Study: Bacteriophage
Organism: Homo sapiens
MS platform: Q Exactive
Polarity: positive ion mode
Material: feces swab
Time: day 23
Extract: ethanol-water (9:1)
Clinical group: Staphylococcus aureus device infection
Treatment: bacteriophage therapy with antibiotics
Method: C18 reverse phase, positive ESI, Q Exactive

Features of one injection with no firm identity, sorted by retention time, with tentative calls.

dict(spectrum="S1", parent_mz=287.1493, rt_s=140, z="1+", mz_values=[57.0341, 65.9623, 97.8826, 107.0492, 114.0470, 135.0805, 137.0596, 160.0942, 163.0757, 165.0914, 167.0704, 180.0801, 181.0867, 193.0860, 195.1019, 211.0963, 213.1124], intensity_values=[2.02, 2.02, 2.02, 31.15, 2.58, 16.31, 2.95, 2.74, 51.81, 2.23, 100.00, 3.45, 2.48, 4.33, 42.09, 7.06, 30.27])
[M+H]+ of C14H22O6; best candidate, uncertain: COc1cc(CCCO)cc(OC)c1OC(CO)CO. Likely class: Benzene and substituted derivatives. (p = 0.68).
Peak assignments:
- m/z 107.0492 C7H7O+
- m/z 135.0805 C9H11O+
- m/z 167.0704 C9H11O3+
- m/z 193.0860 C11H13O3+ (loss of C3H10O3)
- m/z 195.1019 C11H15O3+ (loss of C3H8O3)
- m/z 211.0963 C11H15O4+ (loss of C3H8O2)
- m/z 213.1124 C11H17O4+ (loss of C3H6O2)
Candidates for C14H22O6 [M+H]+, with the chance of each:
- COc1cc(CCCO)cc(OC)c1OC(CO)CO 68%
- not listed 32%

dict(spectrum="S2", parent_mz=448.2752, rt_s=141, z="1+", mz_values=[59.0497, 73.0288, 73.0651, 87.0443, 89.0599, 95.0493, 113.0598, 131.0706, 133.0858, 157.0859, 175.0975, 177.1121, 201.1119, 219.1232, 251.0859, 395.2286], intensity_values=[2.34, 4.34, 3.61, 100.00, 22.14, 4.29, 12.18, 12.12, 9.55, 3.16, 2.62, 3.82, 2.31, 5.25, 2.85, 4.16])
Ion formula probably C18H42NO11+. (p = 0.66).
Peak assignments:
- m/z 73.0288 C3H5O2+
- m/z 87.0443 C4H7O2+
- m/z 89.0599 C4H9O2+
- m/z 95.0493 C6H7O+
- m/z 113.0598 C6H9O2+
- m/z 131.0706 C6H11O3+
- m/z 133.0858 C6H13O3+
- m/z 219.1232 C10H19O5+
- m/z 395.2286 C18H35O9+ (loss of 2 H2O + NH3)

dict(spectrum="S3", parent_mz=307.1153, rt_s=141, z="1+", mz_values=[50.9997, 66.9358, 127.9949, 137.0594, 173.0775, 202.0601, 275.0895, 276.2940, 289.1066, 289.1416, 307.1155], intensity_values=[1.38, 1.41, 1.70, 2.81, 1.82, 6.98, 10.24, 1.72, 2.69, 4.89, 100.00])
Ion formula probably C14H20NaO6+. A better scan would help confirm this. (p = 0.77).
Peak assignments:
- m/z 137.0594 C8H9O2+
- m/z 202.0601 C10H11NaO3+•
- m/z 275.0895 C13H16NaO5+ (loss of CH4O)
- m/z 307.1155 precursor
Candidates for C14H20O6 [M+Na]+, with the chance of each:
- Clonostachydiol, CC1CCC(O)C=CC(=O)OC(C)C(O)C=CC(=O)O1 9%
- CC1CCC(O)C=CC(=O)OC(C)C(=O)CCC(=O)O1 8%
- not listed 83%

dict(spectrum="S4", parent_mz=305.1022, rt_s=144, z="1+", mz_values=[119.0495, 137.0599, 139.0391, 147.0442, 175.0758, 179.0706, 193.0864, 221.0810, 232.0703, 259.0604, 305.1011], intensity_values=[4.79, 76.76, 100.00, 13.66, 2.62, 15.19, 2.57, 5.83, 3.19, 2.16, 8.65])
[M+H]+ of C16H16O6; best candidate, uncertain: Symplocosidin, COc1cc(C2Oc3cc(O)cc(O)c3CC2O)ccc1O. Likely class: Flavonoids. (p = 0.58).
Peak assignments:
- m/z 119.0495 C8H7O+
- m/z 137.0599 C8H9O2+
- m/z 139.0391 C7H7O3+
- m/z 147.0442 C9H7O2+
- m/z 179.0706 C10H11O3+
- m/z 221.0810 C12H13O4+ (loss of C4H4O2)
- m/z 305.1011 precursor
Candidates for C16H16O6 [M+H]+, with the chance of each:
- Symplocosidin, COc1cc(C2Oc3cc(O)cc(O)c3CC2O)ccc1O 58%
- 4'-O-Methylcatechin, COc1ccc(C2Oc3cc(O)cc(O)c3CC2O)cc1O 10%
- not listed 32%

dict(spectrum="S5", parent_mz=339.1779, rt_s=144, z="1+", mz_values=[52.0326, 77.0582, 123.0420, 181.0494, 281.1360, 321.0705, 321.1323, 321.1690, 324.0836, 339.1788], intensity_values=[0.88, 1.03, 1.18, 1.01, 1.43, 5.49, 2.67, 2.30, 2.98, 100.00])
Ion formula probably C16H28NaO6+. This ion alone may not settle the call.

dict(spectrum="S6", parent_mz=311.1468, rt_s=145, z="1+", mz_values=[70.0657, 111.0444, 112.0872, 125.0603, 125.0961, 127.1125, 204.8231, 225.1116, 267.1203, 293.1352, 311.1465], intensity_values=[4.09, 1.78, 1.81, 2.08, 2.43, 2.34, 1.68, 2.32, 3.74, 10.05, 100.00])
Mass differences fit H2O to 293.1352. Ranked ion formulas (unconfirmed): C12H19N6O4+, score 0.62. If right, neutral C12H18N6O4, [M+H]+. Under C12H19N6O4+: main product ions: 293.1352 C12H17N6O3+, 267.1203 C10H15N6O3+, 127.1125 C8H15O+, 125.0961 C8H13O+, 125.0603 C7H9O2+, 112.0872 C5H10N3+, 111.0444 C6H7O2+, 70.0657 C4H8N+.

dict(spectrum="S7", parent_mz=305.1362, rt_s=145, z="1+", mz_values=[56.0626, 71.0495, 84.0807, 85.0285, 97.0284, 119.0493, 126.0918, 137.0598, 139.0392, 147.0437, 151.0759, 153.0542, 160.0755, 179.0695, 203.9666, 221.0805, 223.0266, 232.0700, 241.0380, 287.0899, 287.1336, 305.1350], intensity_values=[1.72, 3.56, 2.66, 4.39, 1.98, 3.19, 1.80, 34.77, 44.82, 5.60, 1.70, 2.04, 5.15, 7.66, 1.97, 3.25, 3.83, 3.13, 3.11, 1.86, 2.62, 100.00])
Likely formula C15H22O5 ([M+Na]+, ion C15H22NaO5+). (p = 0.83).
Peak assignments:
- m/z 71.0495 C4H7O+
- m/z 85.0285 C4H5O2+
- m/z 97.0284 C5H5O2+
- m/z 119.0493 C8H7O+
- m/z 137.0598 C8H9O2+
- m/z 139.0392 C7H7O3+
- m/z 147.0437 C9H7O2+
- m/z 153.0542 C8H9O3+
- m/z 179.0695 C10H11O3+
- m/z 221.0805 C12H13O4+ (loss of C3H9NaO)
- m/z 305.1350 precursor

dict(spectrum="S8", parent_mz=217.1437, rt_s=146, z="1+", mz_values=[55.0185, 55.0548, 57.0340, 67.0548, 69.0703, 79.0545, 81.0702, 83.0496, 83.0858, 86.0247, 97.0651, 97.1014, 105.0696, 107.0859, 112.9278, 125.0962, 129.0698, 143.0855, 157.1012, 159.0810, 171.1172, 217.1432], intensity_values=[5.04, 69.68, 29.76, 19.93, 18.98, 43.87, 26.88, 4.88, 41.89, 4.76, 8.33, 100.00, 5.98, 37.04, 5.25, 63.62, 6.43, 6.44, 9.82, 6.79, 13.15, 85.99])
Tentatively the lipid MG 8:0;O (C11H22O5, [M+H-H2O]+). (p = 0.77).
Peak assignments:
- m/z 55.0185 C3H3O+
- m/z 55.0548 C4H7+
- m/z 57.0340 C3H5O+
- m/z 67.0548 C5H7+
- m/z 69.0703 C5H9+
- m/z 79.0545 C6H7+
- m/z 81.0702 C6H9+
- m/z 83.0496 C5H7O+
- m/z 83.0858 C6H11+
- m/z 97.0651 C6H9O+
- m/z 97.1014 C7H13+
- m/z 105.0696 C8H9+
- m/z 107.0859 C8H11+
- m/z 125.0962 C8H13O+ (loss of C3H8O3)
- m/z 129.0698 C10H9+ (loss of CH12O4)
- m/z 217.1432 precursor

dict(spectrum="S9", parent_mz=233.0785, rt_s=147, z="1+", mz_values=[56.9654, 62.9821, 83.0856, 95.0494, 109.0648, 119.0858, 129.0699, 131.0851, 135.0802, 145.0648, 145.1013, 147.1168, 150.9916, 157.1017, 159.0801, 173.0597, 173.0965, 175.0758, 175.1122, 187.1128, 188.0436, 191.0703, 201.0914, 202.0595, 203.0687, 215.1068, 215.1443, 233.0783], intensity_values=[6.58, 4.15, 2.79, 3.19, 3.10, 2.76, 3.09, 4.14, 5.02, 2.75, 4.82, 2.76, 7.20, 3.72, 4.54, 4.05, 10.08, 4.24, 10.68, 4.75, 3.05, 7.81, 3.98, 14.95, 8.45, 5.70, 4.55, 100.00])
Ion formula probably C11H14NaO4+. (p = 0.89).
Peak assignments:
- m/z 83.0856 C6H11+
- m/z 95.0494 C6H7O+
- m/z 109.0648 C7H9O+
- m/z 119.0858 C9H11+
- m/z 129.0699 C10H9+
- m/z 131.0851 C10H11+
- m/z 135.0802 C9H11O+ (loss of C2H3NaO3)
- m/z 145.0648 C10H9O+ (loss of CH5NaO3)
- m/z 159.0801 C11H11O+ (loss of H3NaO3)
- m/z 173.0597 C11H9O2+ (loss of H5NaO2)
- m/z 175.0758 C11H11O2+ (loss of H3NaO2)
- m/z 188.0436 C9H9NaO3+•
- m/z 191.0703 C11H11O3+ (loss of H3NaO)
- m/z 202.0595 C10H11NaO3+•
- m/z 203.0687 C10H12NaO3+ (loss of CH2O)
- m/z 233.0783 precursor
Candidates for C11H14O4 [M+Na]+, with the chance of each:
- Sinapyl alcohol, COc1cc(C=CCO)cc(OC)c1O 10%
- not listed 90%

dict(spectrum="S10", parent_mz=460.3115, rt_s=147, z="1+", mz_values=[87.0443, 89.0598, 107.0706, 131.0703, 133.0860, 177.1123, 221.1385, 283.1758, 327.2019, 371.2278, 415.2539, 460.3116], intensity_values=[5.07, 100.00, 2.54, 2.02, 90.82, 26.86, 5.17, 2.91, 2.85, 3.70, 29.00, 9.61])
[M+NH4]+ of C20H42O10; best candidate, uncertain: PEG-10EO, CCOCCOCCOCCOCCOCCOCCOCCOCCOCCO. Likely class: Organooxygen compounds. (p = 0.55).
Peak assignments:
- m/z 87.0443 C4H7O2+
- m/z 89.0598 C4H9O2+
- m/z 133.0860 C6H13O3+
- m/z 177.1123 C8H17O4+
- m/z 221.1385 C10H21O5+
- m/z 415.2539 C18H39O10+ (loss of C2H7N)
- m/z 460.3116 precursor
Candidates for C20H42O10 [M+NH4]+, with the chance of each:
- PEG-10EO, CCOCCOCCOCCOCCOCCOCCOCCOCCOCCO 55%
- not listed 45%

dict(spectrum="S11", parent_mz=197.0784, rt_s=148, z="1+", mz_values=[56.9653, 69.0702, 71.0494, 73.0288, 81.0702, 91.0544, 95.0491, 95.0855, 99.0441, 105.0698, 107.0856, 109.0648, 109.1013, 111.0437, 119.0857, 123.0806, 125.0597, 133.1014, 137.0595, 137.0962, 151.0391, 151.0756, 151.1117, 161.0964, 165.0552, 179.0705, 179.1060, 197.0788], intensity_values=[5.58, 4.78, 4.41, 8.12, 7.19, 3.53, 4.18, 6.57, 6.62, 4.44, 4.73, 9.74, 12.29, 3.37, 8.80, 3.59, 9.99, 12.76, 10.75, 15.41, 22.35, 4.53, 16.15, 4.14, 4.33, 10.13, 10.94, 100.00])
Ion formula probably C8H14NaO4+.

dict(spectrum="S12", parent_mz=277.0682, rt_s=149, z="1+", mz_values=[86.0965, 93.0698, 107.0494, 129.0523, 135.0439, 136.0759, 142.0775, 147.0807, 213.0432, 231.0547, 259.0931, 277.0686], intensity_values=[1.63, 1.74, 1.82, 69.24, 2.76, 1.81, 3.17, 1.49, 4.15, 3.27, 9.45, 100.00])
[M+Na]+ of C12H14O6; best candidate, uncertain: 2-[2-(2-hydroxyethoxy)ethoxycarbonyl]benzoic acid, O=C(O)c1ccccc1C(=O)OCCOCCO. Likely class: Benzene and substituted derivatives. (p = 0.60).
Peak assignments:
- m/z 129.0523 C4H10NaO3+
- m/z 277.0686 precursor
Candidates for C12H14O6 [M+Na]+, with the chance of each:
- 2-[2-(2-hydroxyethoxy)ethoxycarbonyl]benzoic acid, O=C(O)c1ccccc1C(=O)OCCOCCO 60%
- not listed 40%

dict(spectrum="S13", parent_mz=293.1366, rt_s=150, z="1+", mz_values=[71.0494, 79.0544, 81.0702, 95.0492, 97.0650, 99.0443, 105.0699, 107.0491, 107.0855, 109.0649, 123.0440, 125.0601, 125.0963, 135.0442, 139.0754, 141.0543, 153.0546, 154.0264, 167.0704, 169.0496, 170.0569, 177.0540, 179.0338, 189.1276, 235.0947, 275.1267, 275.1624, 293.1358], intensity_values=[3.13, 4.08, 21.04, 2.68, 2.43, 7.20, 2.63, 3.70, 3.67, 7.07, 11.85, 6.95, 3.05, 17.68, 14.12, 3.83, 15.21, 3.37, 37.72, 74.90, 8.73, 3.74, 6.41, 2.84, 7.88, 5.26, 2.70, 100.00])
Ion formula probably C14H22NaO5+. This ion alone may not settle the call. (p = 0.78).
Peak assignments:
- m/z 71.0494 C4H7O+
- m/z 79.0544 C6H7+
- m/z 81.0702 C6H9+
- m/z 99.0443 C5H7O2+
- m/z 107.0491 C7H7O+
- m/z 107.0855 C8H11+
- m/z 109.0649 C7H9O+
- m/z 123.0440 C7H7O2+
- m/z 125.0601 C7H9O2+
- m/z 125.0963 C8H13O+
- m/z 135.0442 C8H7O2+
- m/z 139.0754 C8H11O2+
- m/z 141.0543 C7H9O3+
- m/z 153.0546 C8H9O3+
- m/z 167.0704 C9H11O3+
- m/z 169.0496 C8H9O4+
- m/z 170.0569 C8H10O4+•
- m/z 235.0947 C11H16NaO4+ (loss of C3H6O)
- m/z 293.1358 precursor

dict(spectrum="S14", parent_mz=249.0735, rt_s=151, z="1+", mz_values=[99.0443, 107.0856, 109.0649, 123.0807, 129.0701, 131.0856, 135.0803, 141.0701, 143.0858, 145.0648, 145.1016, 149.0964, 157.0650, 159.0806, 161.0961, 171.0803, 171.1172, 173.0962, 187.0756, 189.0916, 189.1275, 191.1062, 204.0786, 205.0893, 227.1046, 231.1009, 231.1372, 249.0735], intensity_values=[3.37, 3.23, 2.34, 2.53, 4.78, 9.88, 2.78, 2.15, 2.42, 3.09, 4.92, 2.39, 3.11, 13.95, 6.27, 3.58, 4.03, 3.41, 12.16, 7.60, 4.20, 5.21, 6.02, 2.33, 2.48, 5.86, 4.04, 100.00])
Ion formula probably C11H14NaO5+. This ion alone may not settle the call.

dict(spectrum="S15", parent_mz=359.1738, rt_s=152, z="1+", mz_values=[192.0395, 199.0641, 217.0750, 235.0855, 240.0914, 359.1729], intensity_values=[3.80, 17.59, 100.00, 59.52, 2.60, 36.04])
Reads as metal adduct ion. (p = 0.77)
